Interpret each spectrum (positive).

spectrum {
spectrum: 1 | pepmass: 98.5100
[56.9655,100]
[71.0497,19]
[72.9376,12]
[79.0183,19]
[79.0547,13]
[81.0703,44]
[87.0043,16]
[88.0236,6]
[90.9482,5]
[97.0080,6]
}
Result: Unknown. It comes off at 1.8 min.

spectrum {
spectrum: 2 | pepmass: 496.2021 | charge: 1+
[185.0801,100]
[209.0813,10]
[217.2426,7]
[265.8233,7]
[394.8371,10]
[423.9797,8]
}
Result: Ion formula probably C20H34NO13+. Confidence 0.57. It comes off at 5.1 min.
Assigned peaks: 209.0813 C11H13O4+ | 185.0801 C9H13O4+
Candidates for C20H30O13 [M+NH4]+, with the chance of each: COc1cc(OC2OC(COC3OCC(O)C(O)C3O)C(O)C(O)C2O)cc(OC)c1OC (0.12) | something else (0.88)

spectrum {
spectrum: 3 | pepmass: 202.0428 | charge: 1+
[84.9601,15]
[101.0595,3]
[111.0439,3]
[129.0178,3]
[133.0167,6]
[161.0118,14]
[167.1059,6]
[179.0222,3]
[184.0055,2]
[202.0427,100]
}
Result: No annotation. It comes off at 5.2 min.

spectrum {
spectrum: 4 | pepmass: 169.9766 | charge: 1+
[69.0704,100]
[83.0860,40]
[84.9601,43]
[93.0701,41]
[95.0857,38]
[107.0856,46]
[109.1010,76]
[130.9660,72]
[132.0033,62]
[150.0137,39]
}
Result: Unassigned. It comes off at 7.5 min.

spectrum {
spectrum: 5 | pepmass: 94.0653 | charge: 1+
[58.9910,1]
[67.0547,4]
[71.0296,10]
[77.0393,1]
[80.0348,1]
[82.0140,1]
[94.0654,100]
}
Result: Composition C6H8N+; not identified further. A better scan would help confirm this. It comes off at 7.8 min.

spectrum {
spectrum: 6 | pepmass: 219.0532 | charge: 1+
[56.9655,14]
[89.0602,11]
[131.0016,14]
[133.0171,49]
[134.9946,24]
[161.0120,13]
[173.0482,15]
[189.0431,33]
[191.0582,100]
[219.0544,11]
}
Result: Losses from the precursor: CO to 191.0582, CH2O to 189.0431, CH2O2 to 173.0482. Low-mass fragments fit 89.0602 C4H9O2+. Formula candidates: C9H12KN2O2+ 0.28; C6H11N4O3S+ 0.09. It comes off at 8.2 min.

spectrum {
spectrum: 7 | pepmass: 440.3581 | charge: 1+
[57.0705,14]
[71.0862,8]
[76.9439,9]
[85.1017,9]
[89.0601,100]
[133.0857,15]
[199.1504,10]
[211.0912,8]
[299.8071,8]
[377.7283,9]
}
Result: C22H50NO7+; most likely C22H46O7 as [M+NH4]+. No structure assigned. A better scan would help confirm this. Confidence 0.91. It comes off at 9.5 min.
Assigned peaks: 133.0857 C6H13O3+ | 89.0601 C4H9O2+ | 85.1017 C6H13+ | 71.0862 C5H11+ | 57.0705 C4H9+
Candidates for C22H46O7 [M+NH4]+, with the chance of each: CCCCCCCCC(C)OCCOCCOCCOCCOCCOCCO (in silico) (0.08) | CCCCCCCCCCOCCOCCOCCOCCOCCOCCO (0.07) | CCCCCCC(CCC)OCCOCCOCCOCCOCCOCCO (0.04) | CCCCCC(CCCC)OCCOCCOCCOCCOCCOCCO (0.03) | something else (0.78)

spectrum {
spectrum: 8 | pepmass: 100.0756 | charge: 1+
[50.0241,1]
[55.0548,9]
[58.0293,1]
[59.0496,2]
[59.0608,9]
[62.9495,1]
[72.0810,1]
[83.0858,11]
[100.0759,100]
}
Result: C5H10NO+; most likely C5H9NO as [M+H]+. No structure assigned. It comes off at 10.7 min.

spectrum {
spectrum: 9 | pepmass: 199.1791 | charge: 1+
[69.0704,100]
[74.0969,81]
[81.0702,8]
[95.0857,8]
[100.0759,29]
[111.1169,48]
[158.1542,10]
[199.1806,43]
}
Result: C11H23N2O+; most likely C11H22N2O as [M+H]+. No structure assigned. Likely class: Organic carbonic acids and derivatives. Confidence 0.88. It comes off at 11.3 min.
Assigned peaks: 199.1806 C11H23N2O+ (precursor) | 158.1542 C9H20NO+ | 111.1169 C8H15+ | 100.0759 C5H10NO+ | 95.0857 C7H11+ | 81.0702 C6H9+ | 74.0969 C4H12N+ | 69.0704 C5H9+
Candidates for C11H22N2O [M+H]+, with the chance of each: 3-cyclohexyl-1,1-diethylurea, CCN(CC)C(=O)NC1CCCCC1 (0.21) | something else (0.79)

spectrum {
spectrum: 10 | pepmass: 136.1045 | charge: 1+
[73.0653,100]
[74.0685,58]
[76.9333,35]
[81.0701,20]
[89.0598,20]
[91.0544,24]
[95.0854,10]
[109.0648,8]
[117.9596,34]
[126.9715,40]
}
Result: Composition C6H15O3+; not identified further. The selected precursor is its M+1 isotope peak. It comes off at 14.3 min.

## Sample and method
Organisms in the study include: Bacteria, Fungi
Acquired on: Q Exactive Plus
Sample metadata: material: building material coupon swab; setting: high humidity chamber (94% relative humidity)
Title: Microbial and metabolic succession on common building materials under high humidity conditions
